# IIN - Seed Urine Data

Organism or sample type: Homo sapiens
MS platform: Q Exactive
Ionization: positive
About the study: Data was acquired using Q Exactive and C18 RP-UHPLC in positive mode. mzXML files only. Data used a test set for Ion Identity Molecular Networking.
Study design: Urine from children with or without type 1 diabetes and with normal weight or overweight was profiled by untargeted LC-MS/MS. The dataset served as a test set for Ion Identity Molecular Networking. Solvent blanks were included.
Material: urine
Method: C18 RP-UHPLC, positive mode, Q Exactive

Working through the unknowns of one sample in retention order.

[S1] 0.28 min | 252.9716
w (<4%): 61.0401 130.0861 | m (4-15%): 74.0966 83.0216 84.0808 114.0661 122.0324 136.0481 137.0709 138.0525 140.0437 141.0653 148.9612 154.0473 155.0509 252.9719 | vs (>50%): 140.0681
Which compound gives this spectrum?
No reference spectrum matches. Formula: undetermined.

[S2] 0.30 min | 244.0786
w (<4%): 116.0705 200.1214 201.0533 202.0491 | m (4-15%): 84.0808 [C5H10N+ (C3H5NaO6 lost)] 90.0548 [C3H8NO2+ (C5H7NaO4 lost)] 100.0757 [C5H10NO+ (C3H5NaO5 lost)] 112.0866 114.0913 [C6H12NO+ (C2H3NaO5 lost)] 129.0657 130.0698 130.0859 [C6H12NO2+ (C2H3NaO4 lost)] 132.1015 [C6H14NO2+ (C2HNaO4 lost)] 141.0479 143.0317 [C4H8NaO4+ (C4H7NO2 lost)] 169.1335 200.9937 203.0517 [C6H12NaO6+ (C2H3N lost)] 219.0051 | s (15-50%): 70.0653 [C4H8N+ (C4H7NaO6 lost)] 84.0444 [C4H6NO+ (C4H9NaO5 lost)] 86.0600 [C4H8NO+ (C4H7NaO5 lost)] 114.0661 131.1179 132.0654 [C5H10NO3+ (C3H5NaO3 lost)] 226.0684 [C8H13NNaO5+ (H2O lost)] | vs (>50%): 132.0765 244.0788 [C8H15NNaO6+ (precursor)]
What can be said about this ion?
C8H15NNaO6+; most likely C8H15NO6 as [M+Na]+. No structure assigned. Confidence 0.92.
Structure candidates for C8H15NO6 [M+Na]+, most likely first: N-acetylglucosamine, CC(=O)NC1C(O)OC(CO)C(O)C1O: 0.06 | N-Acetyl-D-Mannosamine, CC(=O)NC(C=O)C(O)C(O)C(O)CO: 0.05 | not listed: 0.89

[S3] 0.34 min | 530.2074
w (<4%): 108.0441 127.0387 127.0581 205.0897 | m (4-15%): 60.0448 [C2H6NO+] 75.0442 [C3H7O2+] 96.0443 [C5H6NO+] 98.0600 [C5H8NO+] 168.0655 [C8H10NO3+] | s (15-50%): 84.0444 [C4H6NO+] 138.0549 [C7H8NO2+] 144.0655 [C6H10NO3+] 186.0760 [C8H12NO4+] | vs (>50%): 126.0549 [C6H8NO2+] 204.0866 [C8H14NO5+]
Best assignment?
C20H36NO15+; most likely C20H35NO15 as [M+H]+. No structure assigned. Class: Organooxygen compounds. Confidence 0.97.
Structure candidates for C20H35NO15 [M+H]+, most likely first: Glycan A-Trisaccharide, CC(=O)NC1C(OC2C(O)C(CO)OC(O)C2OC2OC(C)C(O)C(O)C2O)OC(CO)C(O)C1O: 0.21 | globo-H, CC(=O)NC1C(O)OC(CO)C(O)C1OC1OC(CO)C(O)C(O)C1OC1OC(C)C(O)C(O)C1O: 0.10 | Glycan Le-X Trisaccharide, CC(=O)NC1C(O)OC(CO)C(OC2OC(CO)C(O)C(O)C2O)C1OC1OC(C)C(O)C(O)C1O: 0.05 | Glycan Le-A Trisaccharide, CC(=O)NC1C(O)OC(CO)C(OC2OC(C)C(O)C(O)C2O)C1OC1OC(CO)C(O)C(O)C1O: 0.04 | not listed: 0.60

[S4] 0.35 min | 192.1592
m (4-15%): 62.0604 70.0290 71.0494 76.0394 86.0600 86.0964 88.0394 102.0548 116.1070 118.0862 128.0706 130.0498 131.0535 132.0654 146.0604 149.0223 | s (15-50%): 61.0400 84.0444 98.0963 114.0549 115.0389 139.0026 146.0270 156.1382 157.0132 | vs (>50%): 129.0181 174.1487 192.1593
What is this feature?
[M+H]+ of C9H21NO3; best candidate, uncertain: Triisopropanolamine, CC(O)CN(CC(C)O)CC(C)O.

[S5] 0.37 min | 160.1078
w (<4%): 58.0655 82.0653 | m (4-15%): 55.0547 [C4H7+ (C2H7N3O2 lost)] 60.0560 70.0653 [C4H8N+ (C2H6N2O2 lost)] 72.0810 [C4H10N+ (C2H4N2O2 lost)] 83.0492 [C5H7O+ (CH7N3O lost)] 86.0600 [C4H8NO+ (C2H6N2O lost)] 86.0964 [C5H12N+ (CH2N2O2 lost)] 96.0807 99.0631 114.1275 118.0861 [C5H12NO2+ (CH2N2 lost)] 124.0756 142.1224 | s (15-50%): 60.0812 [C3H10N+ (C3H4N2O2 lost)] 100.0756 [C5H10NO+ (CH4N2O lost)] | vs (>50%): 98.0599 [C5H8NO+ (CH6N2O lost)] 101.0596 [C5H9O2+ (CH5N3 lost)] 142.0862 160.1080 [C6H14N3O2+ (precursor)]
Best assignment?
C6H14N3O2+; most likely C6H13N3O2 as [M+H]+. No structure assigned. Confidence 0.96.
Structure candidates for C6H13N3O2 [M+H]+, most likely first: delta-guanidinovaleric acid, N=C(N)NCCCCC(=O)O: 0.14 | not listed: 0.86

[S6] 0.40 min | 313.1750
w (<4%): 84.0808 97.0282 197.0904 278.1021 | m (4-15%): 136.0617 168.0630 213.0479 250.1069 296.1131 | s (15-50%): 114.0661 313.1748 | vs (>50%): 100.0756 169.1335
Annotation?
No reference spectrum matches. Formula: undetermined. By mass alone: 169.1335 C9H17N2O+, 136.0617 C5H6N5+, 114.0661 C4H8N3O+, 100.0756 C5H10NO+.

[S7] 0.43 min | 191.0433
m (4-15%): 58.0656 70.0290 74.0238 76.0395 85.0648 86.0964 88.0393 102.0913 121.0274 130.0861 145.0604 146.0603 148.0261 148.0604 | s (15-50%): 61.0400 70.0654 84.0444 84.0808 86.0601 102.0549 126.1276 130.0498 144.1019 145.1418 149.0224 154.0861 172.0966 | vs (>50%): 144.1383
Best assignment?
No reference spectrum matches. Formula: undetermined. By mass alone: 130.0498 C5H8NO3+, 88.0393 C3H6NO2+, 84.0444 C4H6NO+, 76.0395 C2H6NO2+, 74.0238 C2H4NO2+, 70.0290 C3H4NO+. Often a marker: 84.0444 (glutamate or glutamine fragment); isomers are possible.

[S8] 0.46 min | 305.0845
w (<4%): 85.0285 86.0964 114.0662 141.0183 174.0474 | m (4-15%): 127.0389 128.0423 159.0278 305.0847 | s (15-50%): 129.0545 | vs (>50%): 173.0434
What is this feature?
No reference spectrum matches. Formula: undetermined. Mass differences fit C5H8O4 to 173.0434. By mass alone: 129.0545 C6H9O3+, 127.0389 C6H7O3+.

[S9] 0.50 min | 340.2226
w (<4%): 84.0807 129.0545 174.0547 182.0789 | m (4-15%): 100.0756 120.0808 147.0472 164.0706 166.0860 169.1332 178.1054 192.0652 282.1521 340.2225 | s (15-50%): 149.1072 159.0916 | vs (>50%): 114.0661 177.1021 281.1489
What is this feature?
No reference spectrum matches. Formula candidates: C17H30N3O4+ 0.57. Top candidate: [M+H]+ of C17H29N3O4. Under C17H30N3O4+: main product ions: 281.1489 C14H21N2O4+, 177.1021 C10H13N2O+, 169.1332 C9H17N2O+, 166.0860 C9H12NO2+, 164.0706 C9H10NO2+, 159.0916 C10H11N2+, 149.1072 C9H13N2+, 120.0808 C8H10N+, 114.0661 C4H8N3O+, 100.0756 C5H10NO+. Mass differences fit C3H9N to 281.1489.

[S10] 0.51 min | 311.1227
w (<4%): 248.0911 294.0966 311.1223 [C14H19N2O6+ (precursor)] | m (4-15%): 70.0654 [C4H8N+] 100.0756 [C5H10NO+] 119.0490 [C8H7O+ (C6H12N2O5 lost)] 123.0439 [C7H7O2+ (C7H12N2O4 lost)] 130.0499 [C5H8NO3+ (C9H11NO3 lost)] 147.0447 [C9H7O2+ (C5H12N2O4 lost)] 202.0861 [C12H12NO2+ (C2H7NO4 lost)] 213.1234 [C10H17N2O3+ (C4H2O3 lost)] | s (15-50%): 84.0444 [C4H6NO+] 136.0756 [C8H10NO+ tyrosine immonium] 165.0546 [C9H9O3+ (C5H10N2O3 lost)] 182.0811 [C9H12NO3+ (C5H7NO3 lost)] | vs (>50%): 180.0879
What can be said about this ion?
Glutamyltyrosine, NC(CCC(=O)NC(Cc1ccc(O)cc1)C(=O)O)C(=O)O; C14H18N2O6, [M+H]+. No standard was run. Class: Carboxylic acids and derivatives. Confidence 0.91.
Structure candidates for C14H18N2O6 [M+H]+, most likely first: Glutamyltyrosine, NC(CCC(=O)NC(Cc1ccc(O)cc1)C(=O)O)C(=O)O: 0.91 | not listed: 0.09

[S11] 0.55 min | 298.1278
m (4-15%): 61.0400 84.0808 [C5H10N+] 85.0284 [C4H5O2+] 87.0315 91.0543 [C7H7+] 114.0662 130.0650 [C9H8N+ (C5H12O6 lost)] 131.0576 134.0962 [C9H12N+ (C5H8O6 lost)] 136.0755 [C8H10NO+ (C6H10O5 lost)] 144.0807 [C10H10N+ (C4H10O6 lost)] 152.0567 156.0808 [C11H10N+ (C3H10O6 lost)] 167.0560 169.1335 175.1228 198.0912 [C13H12NO+ (CH8O5 lost)] 216.1020 [C13H14NO2+ (CH6O4 lost)] 252.1228 [C13H18NO4+ (CH2O2 lost)] 281.1208 | s (15-50%): 100.0756 [C5H10NO+ (C9H10O5 lost)] 120.0807 [C8H10N+ (C6H10O6 lost)] 132.0807 [C9H10N+ (C5H10O6 lost)] 148.1120 [C10H14N+ (C4H6O6 lost)] 262.1070 [C14H16NO4+ (2 H2O lost)] | vs (>50%): 166.0724 234.1124 [C13H16NO3+ (CH2O2 + H2O lost)] 280.1173 [C14H18NO5+ (H2O lost)]
What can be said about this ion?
C14H20NO6+; most likely C14H19NO6 as [M+H]+. No structure assigned. Class: Carboxylic acids and derivatives. Confidence 0.92.
Structure candidates for C14H19NO6 [M+H]+, most likely first: O=C(O)C(Cc1ccccc1)NCC(=O)C(O)C(O)CO: 0.17 | O=C(O)C(Cc1ccccc1)NCC1(O)OCC(O)C1O: 0.14 | not listed: 0.69

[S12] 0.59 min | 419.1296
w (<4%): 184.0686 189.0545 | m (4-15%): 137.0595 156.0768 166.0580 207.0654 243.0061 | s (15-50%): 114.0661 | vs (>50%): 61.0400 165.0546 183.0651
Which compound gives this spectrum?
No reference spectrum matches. Formula: undetermined. By mass alone: 156.0768 C6H10N3O2+, 114.0661 C4H8N3O+.

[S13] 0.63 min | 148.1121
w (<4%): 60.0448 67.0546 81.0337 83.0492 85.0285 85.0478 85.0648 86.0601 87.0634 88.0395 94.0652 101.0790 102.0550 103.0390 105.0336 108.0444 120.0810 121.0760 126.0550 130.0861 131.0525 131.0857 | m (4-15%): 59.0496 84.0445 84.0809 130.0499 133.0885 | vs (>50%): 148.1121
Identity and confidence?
Ion formula C10H14N+; adduct and structure open. A better scan would help confirm this.

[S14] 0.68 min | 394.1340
m (4-15%): 61.0401 119.0858 [C9H11+] 123.0440 [C7H7O2+] 134.0603 [C8H8NO+] 136.0394 [C7H6NO2+] 136.0760 [C8H10NO+] 138.0544 [C7H8NO2+] 151.0387 [C8H7O3+] 171.0648 [C8H11O4+] 182.0807 [C9H12NO3+] 183.1018 [C10H15O3+] 192.0657 [C10H10NO3+] 208.1141 218.0427 256.0812 [C11H14NO6+ (C4H10O5 lost)] 298.0911 [C13H16NO7+ (C2H8O4 lost)] 358.1122 [C15H20NO9+ (2 H2O lost)] 376.1256 | s (15-50%): 85.0284 [C4H5O2+] 150.0551 [C8H8NO2+] 165.0910 [C10H13O2+] 178.0500 [C9H8NO3+] 179.0339 [C9H7O4+] 182.0449 [C8H8NO4+] 196.0604 [C9H10NO4+ (C6H14O7 lost)] 238.0710 316.1029 [C13H18NO8+ (C2H6O3 lost)] | vs (>50%): 114.0662
What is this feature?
C15H24NO11+; most likely C15H23NO11 as [M+H]+. No structure assigned. Confidence 0.91.
Structure candidates for C15H23NO11 [M+H]+, most likely first: CC(=O)NC1C(O)CC(O)(C(=O)O)OC1C(OC(C)=O)C(O)COC(C)=O: 0.24 | CC(=O)NC1C(O)CC(O)(C(=O)O)OC1C(O)C(COC(C)=O)OC(C)=O: 0.07 | CC(=O)NC(C(O)CC(=O)C(=O)O)C(O)C(OC(C)=O)C(O)COC(C)=O: 0.04 | not listed: 0.65

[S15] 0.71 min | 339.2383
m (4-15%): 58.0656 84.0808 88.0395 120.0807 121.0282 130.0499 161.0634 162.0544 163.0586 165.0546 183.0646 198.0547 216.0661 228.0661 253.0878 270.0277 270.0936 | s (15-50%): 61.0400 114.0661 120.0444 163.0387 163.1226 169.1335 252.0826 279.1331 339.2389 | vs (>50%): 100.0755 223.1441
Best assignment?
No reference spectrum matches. Formula candidates: C17H31N4O3+ 0.32. By mass alone: 169.1335 C9H17N2O+, 163.1226 C10H15N2+, 130.0499 C5H8NO3+, 120.0807 C8H10N+, 114.0661 C4H8N3O+, 100.0755 C5H10NO+, 88.0395 C3H6NO2+, 84.0808 C5H10N+.

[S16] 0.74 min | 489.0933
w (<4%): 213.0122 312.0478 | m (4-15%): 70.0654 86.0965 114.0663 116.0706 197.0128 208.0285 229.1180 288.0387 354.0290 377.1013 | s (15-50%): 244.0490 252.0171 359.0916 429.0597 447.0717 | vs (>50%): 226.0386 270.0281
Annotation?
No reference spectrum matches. Formula: undetermined. By mass alone: 114.0663 C4H8N3O+, 86.0965 C5H12N+, 70.0654 C4H8N+.

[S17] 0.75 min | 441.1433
m (4-15%): 92.0495 [C6H6N+] 118.0650 [C8H8N+] 122.0601 [C7H8NO+] 156.0116 [C6H6NO2S+] 201.1232 [C9H17N2O3+] 247.1291 [C10H19N2O5+ (C8H6N2O2S lost)] 270.0281 279.1331 [C14H19N2O4+ (C4H6N2O3S lost)] 336.0738 [C10H16N4O7S+•] 423.1701 | s (15-50%): 85.0285 [C4H5O2+] 94.0652 [C6H8N+] 114.0662 [C4H8N3O+] 120.0809 [C8H10N+] 124.0395 [C6H6NO2+] 132.0657 [C5H10NO3+] 169.1336 [C9H17N2O+] 198.0915 254.1030 [C12H16NO5+ (C6H9N3O2S lost)] 264.1227 [C14H18NO4+ (C4H7N3O3S lost)] 279.0905 [C12H15N4O2S+ (C6H10O5 lost)] | vs (>50%): 100.0756 [C5H10NO+] 108.0443 [C6H6NO+] 124.0869 [C6H10N3+] 204.0438 357.1444 405.1649 441.1433 [C18H25N4O7S+ (precursor)]
What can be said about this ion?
[M+H]+ of C18H24N4O7S; best candidate, uncertain: Cc1cc(C)nc(NS(=O)(=O)c2ccc(NC3OC(CO)C(O)C(O)C3O)cc2)n1. Class: Benzene and substituted derivatives. Confidence 0.70.
Structure candidates for C18H24N4O7S [M+H]+, most likely first: Cc1cc(C)nc(NS(=O)(=O)c2ccc(NC3OC(CO)C(O)C(O)C3O)cc2)n1: 0.70 | not listed: 0.30

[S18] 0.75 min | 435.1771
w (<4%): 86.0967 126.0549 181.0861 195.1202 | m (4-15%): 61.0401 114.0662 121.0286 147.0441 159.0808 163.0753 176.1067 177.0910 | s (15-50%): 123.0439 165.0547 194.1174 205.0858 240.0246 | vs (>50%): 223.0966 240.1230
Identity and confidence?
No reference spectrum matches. Formula candidates: C22H23N6O4+ 0.38. By mass alone: 123.0439 C7H7O2+, 114.0662 C4H8N3O+.

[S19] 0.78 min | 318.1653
m (4-15%): 85.0286 [C4H5O2+] 100.0757 [C5H10NO+] 115.0755 [C6H11O2+] 121.0647 [C8H9O+ (C5H15N3O5 lost)] 125.0601 [C7H9O2+ (C6H15N3O4 lost)] 141.0545 [C7H9O3+ (C6H15N3O3 lost)] 141.0659 [C6H9N2O2+ (C7H15NO4 lost)] 142.0491 [C6H8NO3+ (C7H16N2O3 lost)] 153.9989 165.0546 [C9H9O3+ (C4H15N3O3 lost)] 169.1337 [C9H17N2O+ (C4H7NO5 lost)] 189.0437 189.1238 [C8H17N2O3+ (C5H7NO3 lost)] 190.0754 198.0875 [C8H12N3O3+ (C5H12O3 lost)] 258.0757 301.1183 | s (15-50%): 61.0400 114.0661 [C4H8N3O+] 123.0439 [C7H7O2+ (C6H17N3O4 lost)] 132.1018 [C6H14NO2+ (C7H10N2O4 lost)] 143.1181 [C7H15N2O+ (C6H9NO5 lost)] 173.1282 [C8H17N2O2+ (C5H7NO4 lost)] 187.0710 [C7H11N2O4+ (C6H13NO2 lost)] 216.0542 234.0652 | vs (>50%): 86.0964 [C5H12N+] 159.0763 [C6H11N2O3+ (C7H13NO3 lost)]
What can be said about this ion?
C13H24N3O6+; most likely C13H23N3O6 as [M+H]+. No structure assigned. Confidence 0.76.
Structure candidates for C13H23N3O6 [M+H]+, most likely first: Asp-Ala-Ile, CCC(C)C(NC(=O)C(C)NC(=O)C(N)CC(=O)O)C(=O)O: 0.20 | Ala-Asp-Ile, CCC(C)C(NC(=O)C(CC(=O)O)NC(=O)C(C)N)C(=O)O: 0.10 | Gly-Glu-Leu, CC(C)CC(NC(=O)C(CCC(=O)O)NC(=O)CN)C(=O)O: 0.09 | Ala-Asp-Leu, CC(C)CC(NC(=O)C(CC(=O)O)NC(=O)C(C)N)C(=O)O: 0.08 | Gly-Glu-Ile, CCC(C)C(NC(=O)C(CCC(=O)O)NC(=O)CN)C(=O)O: 0.07 | not listed: 0.46
